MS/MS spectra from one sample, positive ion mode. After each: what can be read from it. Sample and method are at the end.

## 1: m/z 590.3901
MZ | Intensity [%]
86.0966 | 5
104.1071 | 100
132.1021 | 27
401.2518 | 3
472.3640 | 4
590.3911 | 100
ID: Low-mass fragments fit 132.1021 C6H14NO2+, 104.1071 C5H14NO+, 86.0966 C5H12N+. Ranked ion formulas (unconfirmed): C30H56NO10+ (score 0.82, explains 95%). Eluted at 648 s.

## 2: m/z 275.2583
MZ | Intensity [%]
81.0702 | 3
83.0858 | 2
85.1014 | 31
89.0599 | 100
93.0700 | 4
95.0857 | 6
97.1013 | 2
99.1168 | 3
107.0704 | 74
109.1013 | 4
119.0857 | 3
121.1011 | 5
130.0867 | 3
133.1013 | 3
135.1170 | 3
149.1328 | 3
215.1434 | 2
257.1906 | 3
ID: [M+H]+ of C16H34O3; probably 2-(2-dodecoxyethoxy)ethanol, CCCCCCCCCCCCOCCOCCO or a near isomer. Class: Organooxygen compounds. Eluted at 658 s.
Fragment ions: 121.1011: C9H13+; 109.1013: C8H13+; 107.0704: C4H11O3+; 95.0857: C7H11+; 85.1014: C6H13+
Chance of each structure for C16H34O3 [M+H]+: 0.73 2-(2-dodecoxyethoxy)ethanol, CCCCCCCCCCCCOCCOCCO; 0.27 other

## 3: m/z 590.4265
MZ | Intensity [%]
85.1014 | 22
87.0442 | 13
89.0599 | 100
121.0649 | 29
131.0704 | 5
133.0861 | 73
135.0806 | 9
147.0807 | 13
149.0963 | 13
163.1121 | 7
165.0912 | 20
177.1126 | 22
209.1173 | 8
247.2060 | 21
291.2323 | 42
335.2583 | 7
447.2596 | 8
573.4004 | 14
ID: Tentatively CCCCCCCCCc1ccc(OCCOCCOCCOCCOCCOCCOCCOCCO)cc1 or a related isomer (C31H56O9, [M+NH4]+). Class: Phenol ethers. Eluted at 641 s.
Fragment ions: 573.4004: C31H57O9+ loss of NH3; 447.2596: C22H39O9+; 291.2323: C19H31O2+; 247.2060: C17H27O+; 209.1173: C12H17O3+; 165.0912: C10H13O2+; 163.1121: C11H15O+; 149.0963: C10H13O+; 147.0807: C10H11O+; 135.0806: C9H11O+; 131.0704: C6H11O3+; 121.0649: C8H9O+; 87.0442: C4H7O2+; 85.1014: C6H13+
Chance of each structure for C31H56O9 [M+NH4]+: 0.30 CCCCCCCCCc1ccc(OCCOCCOCCOCCOCCOCCOCCOCCO)cc1; 0.20 CCCCCCC(C)(C)c1ccc(OCCOCCOCCOCCOCCOCCOCCOCCO)cc1; 0.50 other

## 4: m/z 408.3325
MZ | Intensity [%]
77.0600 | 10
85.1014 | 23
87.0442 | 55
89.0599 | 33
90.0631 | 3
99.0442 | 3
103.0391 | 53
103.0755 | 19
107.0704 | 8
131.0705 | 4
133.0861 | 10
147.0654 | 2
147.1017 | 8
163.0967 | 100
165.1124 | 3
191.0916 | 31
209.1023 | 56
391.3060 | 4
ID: Tentatively 2-[2-[2-(2-tridecoxyethoxy)ethoxy]ethoxy]acetic acid, CCCCCCCCCCCCCOCCOCCOCCOCC(=O)O or a related isomer (C21H42O6, [M+NH4]+). Eluted at 653 s.
Fragment ions: 391.3060: C21H43O6+ loss of NH3; 209.1023: C8H17O6+; 191.0916: C8H15O5+; 163.0967: C7H15O4+; 147.1017: C7H15O3+; 107.0704: C4H11O3+; 103.0755: C5H11O2+; 103.0391: C4H7O3+; 87.0442: C4H7O2+; 85.1014: C6H13+; 77.0600: C3H9O2+
Chance of each structure for C21H42O6 [M+NH4]+: 0.52 2-[2-[2-(2-tridecoxyethoxy)ethoxy]ethoxy]acetic acid, CCCCCCCCCCCCCOCCOCCOCCOCC(=O)O; 0.14 tridecyl 2-[2-[2-(2-hydroxyethoxy)ethoxy]ethoxy]acetate, CCCCCCCCCCCCCOC(=O)COCCOCCOCCO; 0.34 other

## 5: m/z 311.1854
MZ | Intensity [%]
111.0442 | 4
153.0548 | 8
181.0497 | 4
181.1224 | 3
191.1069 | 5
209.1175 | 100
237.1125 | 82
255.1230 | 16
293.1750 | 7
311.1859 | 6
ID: C17H27O5+; most likely C17H26O5 as [M+H]+. No structure assigned. Eluted at 643 s.
Fragment ions: 311.1859: precursor; 293.1750: C17H25O4+ loss of H2O; 255.1230: C13H19O5+ loss of C4H8; 237.1125: C13H17O4+ loss of C4H10O; 209.1175: C12H17O3+; 191.1069: C12H15O2+; 181.0497: C9H9O4+; 153.0548: C8H9O3+; 111.0442: C6H7O2+

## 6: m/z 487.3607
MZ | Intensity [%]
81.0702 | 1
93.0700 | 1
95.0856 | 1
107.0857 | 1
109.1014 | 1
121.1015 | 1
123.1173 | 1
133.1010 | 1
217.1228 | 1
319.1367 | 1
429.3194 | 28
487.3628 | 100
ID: Best ion formula, uncertain: C25H52NaO7+. Another ion of the same compound would help confirm this. Eluted at 649 s.
Fragment ions: 487.3628: precursor; 429.3194: C22H46NaO6+ loss of C3H6O; 109.1014: C8H13+; 107.0857: C8H11+; 95.0856: C7H11+

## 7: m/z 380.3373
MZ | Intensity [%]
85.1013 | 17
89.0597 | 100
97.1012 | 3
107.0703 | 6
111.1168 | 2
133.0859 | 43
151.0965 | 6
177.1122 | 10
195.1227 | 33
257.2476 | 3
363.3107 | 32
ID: [M+NH4]+ of C20H42O5; probably 3,6,9,12-Tetraoxatetracosan-1-ol, CCCCCCCCCCCCOCCOCCOCCOCCO or a near isomer. Eluted at 654 s.
Fragment ions: 363.3107: C20H43O5+ loss of NH3; 195.1227: C8H19O5+; 151.0965: C6H15O4+; 107.0703: C4H11O3+; 85.1013: C6H13+
Chance of each structure for C20H42O5 [M+NH4]+: 0.83 3,6,9,12-Tetraoxatetracosan-1-ol, CCCCCCCCCCCCOCCOCCOCCOCCO; 0.06 2-[2-[2-[2-(3-methylundecoxy)ethoxy]ethoxy]ethoxy]ethanol, CCCCCCCCC(C)CCOCCOCCOCCOCCO; 0.11 other

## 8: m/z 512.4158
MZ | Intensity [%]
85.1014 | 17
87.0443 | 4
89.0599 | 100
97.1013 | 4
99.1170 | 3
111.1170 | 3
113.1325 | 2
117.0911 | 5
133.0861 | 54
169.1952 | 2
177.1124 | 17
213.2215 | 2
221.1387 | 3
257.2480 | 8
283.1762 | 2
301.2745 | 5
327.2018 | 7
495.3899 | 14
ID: [M+NH4]+ of C26H54O8; probably Dodecylheptaglycol, CCCCCCCCCCCCOCCOCCOCCOCCOCCOCCOCCO or a near isomer. Class: Organooxygen compounds. Eluted at 653 s.
Fragment ions: 495.3899: C26H55O8+ loss of NH3; 327.2018: C14H31O8+; 257.2480: C16H33O2+; 177.1124: C8H17O4+; 133.0861: C6H13O3+; 117.0911: C6H13O2+; 97.1013: C7H13+; 89.0599: C4H9O2+; 85.1014: C6H13+
Chance of each structure for C26H54O8 [M+NH4]+: 0.70 Dodecylheptaglycol, CCCCCCCCCCCCOCCOCCOCCOCCOCCOCCOCCO; 0.30 other

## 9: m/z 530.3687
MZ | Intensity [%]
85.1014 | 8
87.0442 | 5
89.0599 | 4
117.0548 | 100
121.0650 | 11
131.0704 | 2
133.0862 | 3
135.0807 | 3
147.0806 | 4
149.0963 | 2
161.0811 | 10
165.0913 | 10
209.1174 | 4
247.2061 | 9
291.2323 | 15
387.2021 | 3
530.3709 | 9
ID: Tentatively CCCCCCCCCc1ccc(OCCOCCOCCOCCOCCOCC(=O)OC)cc1 or a related isomer (C28H48O8, [M+NH4]+). Eluted at 657 s.
Fragment ions: 530.3709: precursor; 291.2323: C19H31O2+; 247.2061: C17H27O+; 165.0913: C10H13O2+; 161.0811: C7H13O4+; 147.0806: C10H11O+; 121.0650: C8H9O+; 117.0548: C5H9O3+; 87.0442: C4H7O2+; 85.1014: C6H13+
Chance of each structure for C28H48O8 [M+NH4]+: 0.27 CCCCCCCCCc1ccc(OCCOCCOCCOCCOCCOCC(=O)OC)cc1; 0.09 CCCCCCC(C)(C)c1ccc(OCCOCCOCCOCCOCCOCC(=O)OC)cc1 (in silico); 0.64 other

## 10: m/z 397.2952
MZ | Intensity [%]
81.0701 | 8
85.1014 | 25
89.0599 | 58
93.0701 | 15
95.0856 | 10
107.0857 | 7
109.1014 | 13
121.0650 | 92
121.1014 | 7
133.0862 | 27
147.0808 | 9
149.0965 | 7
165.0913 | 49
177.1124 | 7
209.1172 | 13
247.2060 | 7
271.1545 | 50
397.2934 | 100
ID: Tentatively nonoxynol 4, CCCCCCCCCc1ccc(OCCOCCOCCOCCO)cc1 or a related isomer (C23H40O5, [M+H]+). Eluted at 645 s.
Fragment ions: 397.2934: precursor; 271.1545: C14H23O5+; 247.2060: C17H27O+; 209.1172: C12H17O3+; 165.0913: C10H13O2+; 149.0965: C10H13O+; 147.0808: C10H11O+; 121.1014: C9H13+; 121.0650: C8H9O+; 109.1014: C8H13+; 107.0857: C8H11+; 95.0856: C7H11+; 93.0701: C7H9+; 85.1014: C6H13+; 81.0701: C6H9+
Chance of each structure for C23H40O5 [M+H]+: 0.25 CCCCCCC(C)(C)c1ccc(OCCOCCOCCOCCO)cc1; 0.19 nonoxynol 4, CCCCCCCCCc1ccc(OCCOCCOCCOCCO)cc1; 0.56 other

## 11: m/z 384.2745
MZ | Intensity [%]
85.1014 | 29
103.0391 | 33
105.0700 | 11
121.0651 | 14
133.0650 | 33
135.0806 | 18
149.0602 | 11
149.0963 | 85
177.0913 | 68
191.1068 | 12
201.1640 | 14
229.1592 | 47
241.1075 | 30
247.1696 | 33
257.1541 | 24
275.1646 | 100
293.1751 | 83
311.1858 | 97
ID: C21H38NO5+; most likely C21H34O5 as [M+NH4]+. No structure assigned. Eluted at 639 s.
Fragment ions: 311.1858: C17H27O5+ loss of C4H11N; 241.1075: C12H17O5+; 201.1640: C15H21+; 191.1068: C12H15O2+; 177.0913: C11H13O2+; 149.0963: C10H13O+; 149.0602: C9H9O2+; 135.0806: C9H11O+; 133.0650: C9H9O+; 121.0651: C8H9O+; 105.0700: C8H9+; 103.0391: C4H7O3+; 85.1014: C6H13+

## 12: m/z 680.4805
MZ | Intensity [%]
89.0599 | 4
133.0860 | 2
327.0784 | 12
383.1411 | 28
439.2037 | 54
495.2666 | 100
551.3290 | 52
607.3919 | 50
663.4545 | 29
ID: Likely Tris(2,4-di-tert-butylphenyl)phosphate, CC(C)(C)c1ccc(OP(=O)(Oc2ccc(C(C)(C)C)cc2C(C)(C)C)Oc2ccc(C(C)(C)C)cc2C(C)(C)C)c(C(C)(C)C)c1 (C42H63O4P, [M+NH4]+). Class: Organic phosphoric acids and derivatives. Eluted at 662 s.
Fragment ions: 663.4545: C42H64O4P+ loss of NH3; 607.3919: C38H56O4P+ loss of C4H11N; 551.3290: C34H48O4P+; 495.2666: C30H40O4P+; 439.2037: C26H32O4P+; 383.1411: C22H24O4P+; 327.0784: C18H16O4P+
Chance of each structure for C42H63O4P [M+NH4]+: 0.84 Tris(2,4-di-tert-butylphenyl)phosphate, CC(C)(C)c1ccc(OP(=O)(Oc2ccc(C(C)(C)C)cc2C(C)(C)C)Oc2ccc(C(C)(C)C)cc2C(C)(C)C)c(C(C)(C)C)c1; 0.16 other

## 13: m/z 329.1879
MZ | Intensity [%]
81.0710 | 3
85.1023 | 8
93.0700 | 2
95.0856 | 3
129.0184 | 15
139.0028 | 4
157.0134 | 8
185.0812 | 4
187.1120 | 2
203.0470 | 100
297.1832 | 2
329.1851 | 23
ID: Best ion formula, uncertain: C17H30O4P+. Eluted at 648 s.
Fragment ions: 329.1851: precursor; 203.0470: C8H12O4P+
Chance of each structure for C17H29O4P [M+H]+: 0.15 CCCCCCCCCc1ccc(OP(=O)(OC)OC)cc1 (in silico); 0.85 other

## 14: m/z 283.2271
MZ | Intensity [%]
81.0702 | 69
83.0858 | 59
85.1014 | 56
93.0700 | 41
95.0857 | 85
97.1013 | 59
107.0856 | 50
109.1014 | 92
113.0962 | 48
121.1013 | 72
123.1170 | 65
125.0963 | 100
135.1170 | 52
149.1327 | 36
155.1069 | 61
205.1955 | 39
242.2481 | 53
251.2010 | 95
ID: Tentatively the lipid FA 16:2;O methyl ester (C17H30O3, [M+H]+). Eluted at 648 s.
Fragment ions: 251.2010: C16H27O2+ loss of CH4O; 205.1955: C15H25+ loss of C2H6O3; 155.1069: C9H15O2+; 149.1327: C11H17+; 135.1170: C10H15+; 125.0963: C8H13O+; 123.1170: C9H15+; 121.1013: C9H13+; 113.0962: C7H13O+; 109.1014: C8H13+; 107.0856: C8H11+; 97.1013: C7H13+; 95.0857: C7H11+; 93.0700: C7H9+; 85.1014: C6H13+; 83.0858: C6H11+; 81.0702: C6H9+

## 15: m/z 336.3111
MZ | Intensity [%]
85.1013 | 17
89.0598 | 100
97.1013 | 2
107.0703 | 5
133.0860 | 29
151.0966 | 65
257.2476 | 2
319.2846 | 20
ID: [M+NH4]+ of C18H38O4; probably Triethylene Glycol Monododecyl Ether, CCCCCCCCCCCCOCCOCCOCCO or a near isomer. Class: Organooxygen compounds. Eluted at 655 s.
Fragment ions: 319.2846: C18H39O4+ loss of NH3; 151.0966: C6H15O4+; 107.0703: C4H11O3+; 85.1013: C6H13+
Chance of each structure for C18H38O4 [M+NH4]+: 0.72 Triethylene Glycol Monododecyl Ether, CCCCCCCCCCCCOCCOCCOCCO; 0.06 2-[2-[2-(10-methylundecoxy)ethoxy]ethoxy]ethanol, CC(C)CCCCCCCCCOCCOCCOCCO; 0.05 2-[2-[2-(3-methylundecoxy)ethoxy]ethoxy]ethanol, CCCCCCCCC(C)CCOCCOCCOCCO; 0.04 2-[2-[2-(9-methylundecoxy)ethoxy]ethoxy]ethanol, CCC(C)CCCCCCCCOCCOCCOCCO; 0.03 2-[2-[2-(5-methylundecoxy)ethoxy]ethoxy]ethanol, CCCCCCC(C)CCCCOCCOCCOCCO; 0.10 other

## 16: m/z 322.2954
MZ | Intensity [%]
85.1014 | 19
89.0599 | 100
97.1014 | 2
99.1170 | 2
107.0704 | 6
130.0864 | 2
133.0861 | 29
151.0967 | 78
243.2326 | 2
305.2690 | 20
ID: Tentatively 2-[2-(2-undecoxyethoxy)ethoxy]ethanol, CCCCCCCCCCCOCCOCCOCCO or a related isomer (C17H36O4, [M+NH4]+). Class: Organooxygen compounds. Eluted at 641 s.
Fragment ions: 305.2690: C17H37O4+ loss of NH3; 151.0967: C6H15O4+; 107.0704: C4H11O3+; 85.1014: C6H13+
Chance of each structure for C17H36O4 [M+NH4]+: 0.69 2-[2-(2-undecoxyethoxy)ethoxy]ethanol, CCCCCCCCCCCOCCOCCOCCO; 0.07 2-[2-[2-(9-methyldecoxy)ethoxy]ethoxy]ethanol, CC(C)CCCCCCCCOCCOCCOCCO; 0.24 other

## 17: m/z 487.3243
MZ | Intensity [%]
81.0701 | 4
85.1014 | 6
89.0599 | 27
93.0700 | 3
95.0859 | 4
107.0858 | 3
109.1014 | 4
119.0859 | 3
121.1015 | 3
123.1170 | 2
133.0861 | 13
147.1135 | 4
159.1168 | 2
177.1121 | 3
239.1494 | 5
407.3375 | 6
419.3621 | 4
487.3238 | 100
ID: Low-mass fragments fit 159.1168 C12H15+, 147.1135 C6H15N2O2+, 133.0861 C6H13O3+, 123.1170 C9H15+, 121.1015 C9H13+, 119.0859 C9H11+, 109.1014 C8H13+, 107.0858 C8H11+, 95.0859 C7H11+, 93.0700 C7H9+, 89.0599 C4H9O2+, 85.1014 C6H13+, 81.0701 C6H9+. Ranked ion formulas (unconfirmed): C24H48NaO8+ (score 0.24, explains 91%); C22H43N6O6+ (score 0.10, explains 89%). Eluted at 638 s.

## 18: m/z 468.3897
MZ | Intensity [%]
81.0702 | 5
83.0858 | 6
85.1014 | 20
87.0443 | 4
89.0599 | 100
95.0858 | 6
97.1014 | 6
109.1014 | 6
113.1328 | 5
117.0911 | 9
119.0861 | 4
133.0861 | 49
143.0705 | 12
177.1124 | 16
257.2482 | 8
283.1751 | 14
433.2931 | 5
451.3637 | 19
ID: C24H54NO7+; most likely C24H50O7 as [M+NH4]+. No structure assigned. Class: Organooxygen compounds. Eluted at 646 s.
Fragment ions: 451.3637: C24H51O7+ loss of NH3; 283.1751: C12H27O7+; 257.2482: C16H33O2+; 143.0705: C7H11O3+; 119.0861: C9H11+; 117.0911: C6H13O2+; 113.1328: C8H17+; 109.1014: C8H13+; 97.1014: C7H13+; 95.0858: C7H11+; 87.0443: C4H7O2+; 85.1014: C6H13+; 83.0858: C6H11+; 81.0702: C6H9+
Chance of each structure for C24H50O7 [M+NH4]+: 0.38 Hexaethylene glycol monododecyl ether, CCCCCCCCCCCCOCCOCCOCCOCCOCCOCCO; 0.05 CCCCCCCCCCC(C)OCCOCCOCCOCCOCCOCCO (in silico); 0.57 other

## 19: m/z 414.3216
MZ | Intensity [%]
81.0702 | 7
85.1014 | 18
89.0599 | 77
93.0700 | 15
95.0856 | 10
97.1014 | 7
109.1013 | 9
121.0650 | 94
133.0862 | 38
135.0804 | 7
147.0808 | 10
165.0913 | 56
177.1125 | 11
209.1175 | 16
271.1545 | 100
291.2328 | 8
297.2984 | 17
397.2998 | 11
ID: C23H44NO5+; most likely C23H40O5 as [M+NH4]+. No structure assigned. Eluted at 648 s.
Fragment ions: 271.1545: C14H23O5+; 209.1175: C12H17O3+; 165.0913: C10H13O2+; 147.0808: C10H11O+; 135.0804: C9H11O+; 121.0650: C8H9O+; 109.1013: C8H13+; 97.1014: C7H13+; 95.0856: C7H11+; 93.0700: C7H9+; 85.1014: C6H13+; 81.0702: C6H9+
Chance of each structure for C23H40O5 [M+NH4]+: 0.30 CCCCCCC(C)(C)c1ccc(OCCOCCOCCOCCO)cc1; 0.70 other

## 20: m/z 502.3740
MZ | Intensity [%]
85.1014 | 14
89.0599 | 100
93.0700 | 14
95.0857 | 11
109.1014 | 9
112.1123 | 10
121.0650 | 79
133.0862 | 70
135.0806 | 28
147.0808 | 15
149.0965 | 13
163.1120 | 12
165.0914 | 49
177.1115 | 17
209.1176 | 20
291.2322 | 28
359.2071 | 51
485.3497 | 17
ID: Tentatively CCCCCCCCCc1ccc(OCCOCCOCCOCCOCCOCCO)cc1 or a related isomer (C27H48O7, [M+NH4]+). Class: Benzene and substituted derivatives. Eluted at 647 s.
Fragment ions: 359.2071: C18H31O7+; 209.1176: C12H17O3+; 165.0914: C10H13O2+; 163.1120: C11H15O+; 149.0965: C10H13O+; 147.0808: C10H11O+; 135.0806: C9H11O+; 121.0650: C8H9O+; 109.1014: C8H13+; 95.0857: C7H11+; 93.0700: C7H9+; 85.1014: C6H13+
Chance of each structure for C27H48O7 [M+NH4]+: 0.21 CCCCCCC(C)(C)c1ccc(OCCOCCOCCOCCOCCOCCO)cc1; 0.14 CCCCCCCCCc1ccc(OCCOCCOCCOCCOCCOCCO)cc1; 0.65 other

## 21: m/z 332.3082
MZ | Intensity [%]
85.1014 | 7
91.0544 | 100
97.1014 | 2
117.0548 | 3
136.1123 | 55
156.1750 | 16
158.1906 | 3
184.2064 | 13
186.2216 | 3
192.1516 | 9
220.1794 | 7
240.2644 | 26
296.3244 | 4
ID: Low-mass fragments fit 156.1750 C10H22N+, 136.1123 C9H14N+, 91.0544 C7H7+, 85.1014 C6H13+. Eluted at 662 s.

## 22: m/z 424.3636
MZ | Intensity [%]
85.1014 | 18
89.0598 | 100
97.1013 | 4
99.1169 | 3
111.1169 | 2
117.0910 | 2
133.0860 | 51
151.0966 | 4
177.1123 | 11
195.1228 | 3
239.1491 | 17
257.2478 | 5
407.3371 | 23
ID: [M+NH4]+ of C22H46O6; probably Laureth-5, CCCCCCCCCCCCOCCOCCOCCOCCOCCO or a near isomer. Class: Organooxygen compounds. Eluted at 654 s.
Fragment ions: 407.3371: C22H47O6+ loss of NH3; 239.1491: C10H23O6+; 151.0966: C6H15O4+; 85.1014: C6H13+
Chance of each structure for C22H46O6 [M+NH4]+: 0.82 Laureth-5, CCCCCCCCCCCCOCCOCCOCCOCCOCCO; 0.18 other

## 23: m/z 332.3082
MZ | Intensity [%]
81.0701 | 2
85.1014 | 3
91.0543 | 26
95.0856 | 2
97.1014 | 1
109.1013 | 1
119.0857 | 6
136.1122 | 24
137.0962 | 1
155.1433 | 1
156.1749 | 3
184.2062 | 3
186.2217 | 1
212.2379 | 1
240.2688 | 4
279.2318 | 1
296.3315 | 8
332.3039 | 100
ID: Losses from the precursor: HCl to 296.3315. Low-mass fragments fit 156.1749 C10H22N+, 119.0857 C9H11+, 95.0856 C7H11+, 91.0543 C7H7+, 85.1014 C6H13+, 81.0701 C6H9+. Eluted at 641 s.

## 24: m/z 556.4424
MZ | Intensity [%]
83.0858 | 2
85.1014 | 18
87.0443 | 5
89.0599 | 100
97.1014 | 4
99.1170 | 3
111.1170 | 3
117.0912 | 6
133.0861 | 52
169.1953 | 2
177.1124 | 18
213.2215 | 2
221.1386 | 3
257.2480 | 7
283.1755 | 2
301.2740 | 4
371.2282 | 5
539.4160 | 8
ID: Tentatively Octaethylene glycol monododecyl ether, CCCCCCCCCCCCOCCOCCOCCOCCOCCOCCOCCOCCO or a related isomer (C28H58O9, [M+NH4]+). Class: Organooxygen compounds. Eluted at 652 s.
Fragment ions: 539.4160: C28H59O9+ loss of NH3; 371.2282: C16H35O9+; 301.2740: C18H37O3+; 257.2480: C16H33O2+; 177.1124: C8H17O4+; 133.0861: C6H13O3+; 117.0912: C6H13O2+; 97.1014: C7H13+; 89.0599: C4H9O2+; 87.0443: C4H7O2+; 85.1014: C6H13+
Chance of each structure for C28H58O9 [M+NH4]+: 0.58 Octaethylene glycol monododecyl ether, CCCCCCCCCCCCOCCOCCOCCOCCOCCOCCOCCOCCO; 0.42 other

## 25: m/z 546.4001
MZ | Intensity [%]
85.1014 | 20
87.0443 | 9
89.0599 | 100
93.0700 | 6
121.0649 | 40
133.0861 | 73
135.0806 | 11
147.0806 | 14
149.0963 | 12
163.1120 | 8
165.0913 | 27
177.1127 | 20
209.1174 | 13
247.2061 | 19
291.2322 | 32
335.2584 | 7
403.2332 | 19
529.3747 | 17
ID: Tentatively CCCCCCCCCc1ccc(OCCOCCOCCOCCOCCOCCOCCO)cc1 or a related isomer (C29H52O8, [M+NH4]+). Class: Benzene and substituted derivatives. Eluted at 643 s.
Fragment ions: 529.3747: C29H53O8+ loss of NH3; 403.2332: C20H35O8+; 291.2322: C19H31O2+; 247.2061: C17H27O+; 209.1174: C12H17O3+; 165.0913: C10H13O2+; 163.1120: C11H15O+; 149.0963: C10H13O+; 147.0806: C10H11O+; 135.0806: C9H11O+; 121.0649: C8H9O+; 93.0700: C7H9+; 87.0443: C4H7O2+; 85.1014: C6H13+
Chance of each structure for C29H52O8 [M+NH4]+: 0.22 CCCCCCCCCc1ccc(OCCOCCOCCOCCOCCOCCOCCO)cc1; 0.18 CCCCCCC(C)(C)c1ccc(OCCOCCOCCOCCOCCOCCOCCO)cc1; 0.60 other

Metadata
Source given for the study: environmental samples
MS platform: Q Exactive
Sample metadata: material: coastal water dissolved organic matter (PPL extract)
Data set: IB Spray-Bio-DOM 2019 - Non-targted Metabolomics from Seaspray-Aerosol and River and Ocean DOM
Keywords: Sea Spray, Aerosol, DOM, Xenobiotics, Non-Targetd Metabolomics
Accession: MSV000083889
